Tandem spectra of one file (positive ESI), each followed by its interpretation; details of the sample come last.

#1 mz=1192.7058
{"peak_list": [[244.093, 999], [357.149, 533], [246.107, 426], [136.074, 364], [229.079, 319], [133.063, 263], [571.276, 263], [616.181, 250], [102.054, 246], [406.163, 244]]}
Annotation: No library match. Formula: undetermined. Fragments with one fitting formula: 102.054 C4H8NO2+. RT 7.3 min.

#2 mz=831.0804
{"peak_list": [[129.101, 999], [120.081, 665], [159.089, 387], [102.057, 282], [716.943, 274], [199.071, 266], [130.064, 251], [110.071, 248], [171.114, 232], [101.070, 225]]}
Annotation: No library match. Formula: undetermined. Fragments with one fitting formula: 120.081 C8H10N+, 101.070 C4H9N2O+. Often a marker: 120.081 (phenylalanine immonium); isomers are possible. RT 7.5 min.

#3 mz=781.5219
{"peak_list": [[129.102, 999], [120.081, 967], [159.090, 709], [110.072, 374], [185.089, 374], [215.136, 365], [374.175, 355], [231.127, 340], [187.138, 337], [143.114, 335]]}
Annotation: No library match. Formula: undetermined. Fragments with one fitting formula: 120.081 C8H10N+. Often a marker: 120.081 (phenylalanine immonium); isomers are possible. RT 7.6 min.

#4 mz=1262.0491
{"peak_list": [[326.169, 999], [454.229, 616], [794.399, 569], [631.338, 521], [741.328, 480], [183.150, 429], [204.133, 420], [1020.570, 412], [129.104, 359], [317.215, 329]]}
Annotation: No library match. Formula: undetermined. RT 7.9 min.

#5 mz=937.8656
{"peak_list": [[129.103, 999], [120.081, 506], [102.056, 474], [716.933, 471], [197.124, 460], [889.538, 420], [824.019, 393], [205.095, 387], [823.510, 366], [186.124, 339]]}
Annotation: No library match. Formula: undetermined. Fragments with one fitting formula: 120.081 C8H10N+, 102.056 C4H8NO2+. Often a marker: 120.081 (phenylalanine immonium); isomers are possible. RT 8.0 min.

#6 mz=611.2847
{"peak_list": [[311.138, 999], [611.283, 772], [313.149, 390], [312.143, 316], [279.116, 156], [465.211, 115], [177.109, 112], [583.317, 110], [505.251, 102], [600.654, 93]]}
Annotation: Tentative composition C35H39N4O6+. RT 8.3 min.
Peaks: 611.283: C35H39N4O6+ (precursor); 505.251: C33H33N2O3+ loss of C2H6N2O3; 465.211: C25H29N4O5+ loss of C10H10O; 313.149: C13H21N4O5+; 311.138: C18H19N2O3+; 279.116: C22H15+

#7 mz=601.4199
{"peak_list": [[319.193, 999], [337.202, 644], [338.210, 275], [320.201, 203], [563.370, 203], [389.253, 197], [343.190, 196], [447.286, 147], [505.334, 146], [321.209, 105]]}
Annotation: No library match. Candidate ion formulas, none certain: C35H57N2O6+, score 0.08. RT 11.0 min.

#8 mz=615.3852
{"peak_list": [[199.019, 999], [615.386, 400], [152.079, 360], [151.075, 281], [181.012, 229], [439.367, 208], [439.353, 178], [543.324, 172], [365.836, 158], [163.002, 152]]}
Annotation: Tentative composition C34H56NaO8+. RT 12.0 min.

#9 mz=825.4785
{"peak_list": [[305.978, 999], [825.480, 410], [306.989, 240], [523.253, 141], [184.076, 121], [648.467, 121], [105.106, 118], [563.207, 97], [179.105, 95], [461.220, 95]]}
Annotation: Tentative composition C46H75KO8P+. This ion alone may not settle the call. RT 12.6 min.

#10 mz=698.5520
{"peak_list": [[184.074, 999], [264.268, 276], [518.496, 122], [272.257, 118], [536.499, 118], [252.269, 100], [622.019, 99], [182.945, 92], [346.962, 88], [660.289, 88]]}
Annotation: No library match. Formula: undetermined. Neutral losses: C6H10O5 to 536.499. RT 12.7 min.

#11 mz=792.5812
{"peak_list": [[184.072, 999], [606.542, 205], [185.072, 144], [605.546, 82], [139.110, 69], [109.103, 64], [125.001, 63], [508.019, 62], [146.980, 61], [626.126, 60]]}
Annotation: Tentative composition C46H83NO7P+. This ion alone may not settle the call. RT 13.3 min.
Peaks: 606.542: C38H72NO4+ loss of C8H11O3P; 605.546: C39H73O4+ loss of C7H10NO3P; 184.072: C5H15NO4P+

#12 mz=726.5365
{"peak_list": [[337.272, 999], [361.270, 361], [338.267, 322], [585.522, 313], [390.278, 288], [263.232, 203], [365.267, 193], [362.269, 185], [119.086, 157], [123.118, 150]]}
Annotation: Tentative composition C41H77NO7P+. Likely class: Glycerophospholipids. RT 13.4 min.
Peaks: 585.522: C39H69O3+ loss of C2H8NO4P; 365.267: C22H37O4+; 362.269: C22H36NO3+; 361.270: C23H37O3+; 338.267: C20H36NO3+; 337.272: C21H37O3+; 119.086: C9H11+

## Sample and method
Sample origin: Homo sapiens
Acquired on: maXis
Sample: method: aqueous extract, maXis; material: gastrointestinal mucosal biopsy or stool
Dataset: Human dataset
